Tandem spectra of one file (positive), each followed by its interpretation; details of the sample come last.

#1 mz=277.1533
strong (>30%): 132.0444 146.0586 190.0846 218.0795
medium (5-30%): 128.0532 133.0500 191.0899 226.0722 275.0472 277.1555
Tentative composition C15H21N2O3+. Estimated probability 0.81. It comes off at 3.0 min.
Chance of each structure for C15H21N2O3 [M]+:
- C[N+](C)(C)CCOC(=O)CC1C(=O)Nc2ccccc21 (in silico), p=0.13
- something else, p=0.87
Assigned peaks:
- 277.1555 precursor
- 218.0795 C12H12NO3+ (C3H9N lost)
- 190.0846 C11H12NO2+ (C4H9NO lost)
- 146.0586 C9H8NO+ (C6H13NO2 lost)
- 132.0444 C8H6NO+ (C7H15NO2 lost)

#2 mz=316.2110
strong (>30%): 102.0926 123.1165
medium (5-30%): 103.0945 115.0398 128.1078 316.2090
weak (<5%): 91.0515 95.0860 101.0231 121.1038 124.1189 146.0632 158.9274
Ion C16H30NO5+, likely [M+H]+ of C16H29NO5; structure open. Estimated probability 0.90. It comes off at 3.2 min.
Chance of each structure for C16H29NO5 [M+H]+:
- COC(=O)CCC(=O)OCCN1C(C)(C)CC(O)CC1(C)C, p=0.11
- CC1(C)CC(OC(=O)CCCC(=O)O)CC(C)(C)N1CCO (in silico), p=0.03
- COC(=O)CCC(=O)OC1CC(C)(C)N(CCO)C(C)(C)C1 (in silico), p=0.03
- something else, p=0.83
Assigned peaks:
- 316.2090 precursor
- 128.1078 C7H14NO+ (C9H16O4 lost)
- 123.1165 C9H15+ (C7H15NO5 lost)
- 115.0398 C5H7O3+
- 102.0926 C5H12NO+

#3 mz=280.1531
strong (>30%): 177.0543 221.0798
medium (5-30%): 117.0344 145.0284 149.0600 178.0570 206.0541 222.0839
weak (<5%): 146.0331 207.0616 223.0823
[M]+ of C15H22NO4, probably Feruloylcholine, COc1cc(C=CC(=O)OCC[N+](C)(C)C)ccc1O. Likely class: Cinnamic acids and derivatives. Estimated probability 0.77. It comes off at 3.4 min.
Chance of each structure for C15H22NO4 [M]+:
- Feruloylcholine, COc1cc(C=CC(=O)OCC[N+](C)(C)C)ccc1O, p=0.77
- COc1ccc(C=CC(=O)OCC[N+](C)(C)C)cc1O, p=0.05
- something else, p=0.18
Assigned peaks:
- 221.0798 C12H13O4+ from *CCOC(=O)C=Cc1ccc(O)c(OC)c1
- 177.0543 C10H9O3+ feruloyl acylium
- 149.0600 C9H9O2+ from *C=Cc1ccc(O)c(OC)c1
- 145.0284 C9H5O2+ (C6H17NO2 lost)
- 117.0344 C8H5O+ (C7H17NO3 lost)

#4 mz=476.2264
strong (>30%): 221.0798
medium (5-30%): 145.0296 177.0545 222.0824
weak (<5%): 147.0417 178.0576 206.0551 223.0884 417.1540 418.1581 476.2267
Tentative composition C25H34NO8+. Estimated probability 0.62. It comes off at 3.6 min.
Assigned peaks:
- 476.2267 precursor
- 221.0798 C12H13O4+
- 177.0545 C10H9O3+
- 145.0296 C9H5O2+

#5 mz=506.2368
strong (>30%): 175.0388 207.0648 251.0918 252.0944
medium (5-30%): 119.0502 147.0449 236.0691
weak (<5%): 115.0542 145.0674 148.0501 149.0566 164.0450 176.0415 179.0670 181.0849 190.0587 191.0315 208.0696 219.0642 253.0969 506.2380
Tentative composition C26H36NO9+. Estimated probability 0.53. It comes off at 3.8 min.
Assigned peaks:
- 506.2380 precursor
- 251.0918 C13H15O5+
- 236.0691 C15H10NO2+
- 207.0648 C11H11O4+
- 175.0388 C10H7O3+
- 147.0449 C9H7O2+
- 119.0502 C8H7O+

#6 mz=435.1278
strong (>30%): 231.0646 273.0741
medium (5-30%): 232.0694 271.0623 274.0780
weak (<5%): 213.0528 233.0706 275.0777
Ion C21H23O10+, likely [M+H]+ of C21H22O10; structure open. Estimated probability 0.76. It comes off at 4.3 min.
Assigned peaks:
- 273.0741 C15H13O5+ (C6H10O5 lost)
- 231.0646 C13H11O4+

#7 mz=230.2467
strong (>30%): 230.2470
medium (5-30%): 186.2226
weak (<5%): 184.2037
Ion formula C14H32NO+; adduct and structure open. Estimated probability 0.99. It comes off at 5.5 min.
Assigned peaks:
- 230.2470 precursor
- 186.2226 C12H28N+ (C2H4O lost)
- 184.2037 C12H26N+ (C2H6O lost)

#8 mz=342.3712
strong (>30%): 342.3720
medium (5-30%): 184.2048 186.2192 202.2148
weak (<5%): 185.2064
Tentative composition C22H48NO+. Estimated probability 0.79. It comes off at 6.9 min.
Assigned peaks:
- 342.3720 precursor
- 202.2148 C12H28NO+ (C10H20 lost)
- 186.2192 C12H28N+ (C10H20O lost)
- 184.2048 C12H26N+ (C10H22O lost)

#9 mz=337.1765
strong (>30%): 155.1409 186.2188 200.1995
Ion formula C20H26NaO3+; adduct and structure open. This ion alone may not settle the call. Much of the strong signal is not assigned to this ion. It comes off at 7.4 min.

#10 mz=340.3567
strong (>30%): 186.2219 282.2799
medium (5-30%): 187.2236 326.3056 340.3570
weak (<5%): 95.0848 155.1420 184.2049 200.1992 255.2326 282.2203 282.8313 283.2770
Ion C22H46NO+, likely [M]+ of C22H46NO; structure open. This scan alone may not settle the call. Estimated probability 0.88. It comes off at 7.5 min.
Chance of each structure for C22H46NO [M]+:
- CCCCCCCCCC[N+](C)(C)CCCCCCCCC(C)=O (in silico), p=0.19
- something else, p=0.81
Assigned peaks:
- 340.3570 precursor
- 282.2799 C18H36NO+ (C4H10 lost)
- 186.2219 C12H28N+ (C10H18O lost)

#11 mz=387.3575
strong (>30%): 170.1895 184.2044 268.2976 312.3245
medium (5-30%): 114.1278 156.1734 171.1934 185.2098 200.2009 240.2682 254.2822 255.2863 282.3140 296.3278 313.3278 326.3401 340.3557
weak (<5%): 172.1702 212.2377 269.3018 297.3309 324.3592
Candidate ion formulas, none certain: C22H47N2O3+ (81% of fragment height). Mass differences fit C2H5NO2 to 312.3245. Low-mass fragments fit 170.1895 C11H24N+, 156.1734 C10H22N+, 114.1278 C7H16N+. It comes off at 8.1 min.

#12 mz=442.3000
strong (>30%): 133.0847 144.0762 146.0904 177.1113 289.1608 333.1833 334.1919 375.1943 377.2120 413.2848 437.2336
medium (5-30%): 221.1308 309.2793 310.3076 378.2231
Tentative composition C20H44NO9+. Much of the strong signal is not assigned to this ion. It comes off at 8.8 min.

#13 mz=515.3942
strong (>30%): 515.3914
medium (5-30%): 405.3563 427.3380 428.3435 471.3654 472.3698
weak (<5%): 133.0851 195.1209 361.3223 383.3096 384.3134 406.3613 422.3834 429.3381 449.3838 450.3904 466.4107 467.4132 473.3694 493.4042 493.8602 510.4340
[M+Na]+ of C27H56O7; a weak lead is CCCCCCCCCCCCCCCOCCOCCOCCOCCOCCOCCO or something close to it. This ion alone may not settle the call. Estimated probability 0.52. It comes off at 10.0 min.
Assigned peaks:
- 515.3914 precursor
- 449.3838 C25H53O6+ (C2H3NaO lost)
- 405.3563 C23H49O5+ (C4H7NaO2 lost)
- 383.3096 C21H44NaO4+ (C6H12O3 lost)

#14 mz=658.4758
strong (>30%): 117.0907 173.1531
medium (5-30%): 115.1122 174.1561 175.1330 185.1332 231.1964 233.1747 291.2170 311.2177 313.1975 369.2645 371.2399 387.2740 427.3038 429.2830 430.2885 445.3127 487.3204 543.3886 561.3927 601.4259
Candidate ion formulas, none certain: C36H69NO7P+ (96% of fragment height). It comes off at 11.7 min.

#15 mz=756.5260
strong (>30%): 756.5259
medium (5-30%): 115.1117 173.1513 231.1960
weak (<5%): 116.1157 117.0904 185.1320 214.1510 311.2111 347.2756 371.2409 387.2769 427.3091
Candidate ion formulas, none certain: C41H74NO11+ (87% of fragment height). It comes off at 12.5 min.

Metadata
Source given for the study: Homo sapiens
Acquired on: maXis
Sample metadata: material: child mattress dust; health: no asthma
Dataset: Mattress Dust
